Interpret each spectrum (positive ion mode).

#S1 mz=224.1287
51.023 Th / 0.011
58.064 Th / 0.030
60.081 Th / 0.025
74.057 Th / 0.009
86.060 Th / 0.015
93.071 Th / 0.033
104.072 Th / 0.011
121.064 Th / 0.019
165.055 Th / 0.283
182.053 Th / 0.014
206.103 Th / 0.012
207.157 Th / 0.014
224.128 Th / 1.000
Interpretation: Composition C12H18NO3+; not identified further. This scan alone may not settle the call. RT 23.9 min.
Peaks: 224.128 = precursor | 165.055 = C9H9O3+ (C3H9N lost) | 121.064 = C8H9O+ | 86.060 = C4H8NO+ | 60.081 = C3H10N+ | 58.064 = C3H8N+
Candidates for C12H18NO3 [M]+, with the chance of each: tyrosine betaine, C[N+](C)(C)C(Cc1ccc(O)cc1)C(=O)O (0.09) | C[N+](C)(C)CC(OC(=O)O)c1ccccc1 (in silico) (0.04) | none of these (0.87)

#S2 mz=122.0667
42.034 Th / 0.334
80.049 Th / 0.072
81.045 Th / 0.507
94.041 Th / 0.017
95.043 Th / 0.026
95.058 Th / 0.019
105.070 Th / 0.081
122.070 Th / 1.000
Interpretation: Fragments with one fitting formula: 42.034 C2H4N+. RT 23.3 min.

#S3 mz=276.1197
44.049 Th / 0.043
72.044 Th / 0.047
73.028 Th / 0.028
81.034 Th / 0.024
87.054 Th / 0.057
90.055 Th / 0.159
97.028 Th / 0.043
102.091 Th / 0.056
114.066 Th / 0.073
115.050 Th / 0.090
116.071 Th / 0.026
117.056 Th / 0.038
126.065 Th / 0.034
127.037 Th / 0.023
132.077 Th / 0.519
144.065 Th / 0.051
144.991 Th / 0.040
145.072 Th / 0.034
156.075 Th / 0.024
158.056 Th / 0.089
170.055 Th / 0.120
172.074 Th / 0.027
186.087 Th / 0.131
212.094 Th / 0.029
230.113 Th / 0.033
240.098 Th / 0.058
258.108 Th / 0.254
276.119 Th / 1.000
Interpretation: Tentative composition C10H18N3O6+. The call may need more than this one scan. RT 16.3 min.
Peaks: 276.119 = precursor | 258.108 = C10H16N3O5+ (H2O lost) | 240.098 = C10H14N3O4+ (2 H2O lost) | 230.113 = C9H16N3O4+ (CH2O2 lost) | 186.087 = C7H12N3O3+ (C3H6O3 lost) | 170.055 = C6H8N3O3+ | 158.056 = C5H8N3O3+ | 144.065 = C6H10NO3+ | 132.077 = C4H10N3O2+ | 126.065 = C5H8N3O+ | 116.071 = C5H10NO2+ | 115.050 = C4H7N2O2+ | 114.066 = C4H8N3O+ | 102.091 = C5H12NO+ | 97.028 = C5H5O2+ | 90.055 = C3H8NO2+ | 81.034 = C5H5O+ | 73.028 = C3H5O2+ | 72.044 = C3H6NO+ | 44.049 = C2H6N+

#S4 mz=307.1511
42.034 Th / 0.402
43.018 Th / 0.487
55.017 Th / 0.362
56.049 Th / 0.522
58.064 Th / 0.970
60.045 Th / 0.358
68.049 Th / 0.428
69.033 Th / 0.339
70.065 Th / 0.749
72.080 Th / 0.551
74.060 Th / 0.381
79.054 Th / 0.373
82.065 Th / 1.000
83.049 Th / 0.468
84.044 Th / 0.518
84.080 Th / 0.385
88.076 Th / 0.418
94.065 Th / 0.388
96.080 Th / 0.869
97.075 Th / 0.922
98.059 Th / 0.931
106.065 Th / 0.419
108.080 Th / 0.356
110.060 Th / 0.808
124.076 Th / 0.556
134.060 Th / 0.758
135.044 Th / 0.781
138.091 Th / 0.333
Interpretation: Likely formula C12H22N2O7 ([M+H]+, ion C12H23N2O7+). This scan alone may not settle the call. RT 15.2 min.
Peaks: 138.091 = C8H12NO+ | 135.044 = C8H7O2+ | 134.060 = C8H8NO+ | 124.076 = C7H10NO+ | 110.060 = C6H8NO+ | 108.080 = C7H10N+ | 106.065 = C7H8N+ | 98.059 = C5H8NO+ | 97.075 = C5H9N2+ | 96.080 = C6H10N+ | 94.065 = C6H8N+ | 88.076 = C4H10NO+ | 84.080 = C5H10N+ | 84.044 = C4H6NO+ | 83.049 = C5H7O+ | 82.065 = C5H8N+ | 79.054 = C6H7+ | 74.060 = C3H8NO+ | 72.080 = C4H10N+ | 70.065 = C4H8N+ | 69.033 = C4H5O+ | 68.049 = C4H6N+ | 60.045 = C2H6NO+ | 58.064 = C3H8N+ | 56.049 = C3H6N+ | 43.018 = C2H3O+ | 42.034 = C2H4N+

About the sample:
Organism or sample type: Mus musculus
MS platform: Agilent 6545 series quadrupole
Sample metadata: strain: C57BL/6; time: day 5; material: feces; mouse group: A
Study: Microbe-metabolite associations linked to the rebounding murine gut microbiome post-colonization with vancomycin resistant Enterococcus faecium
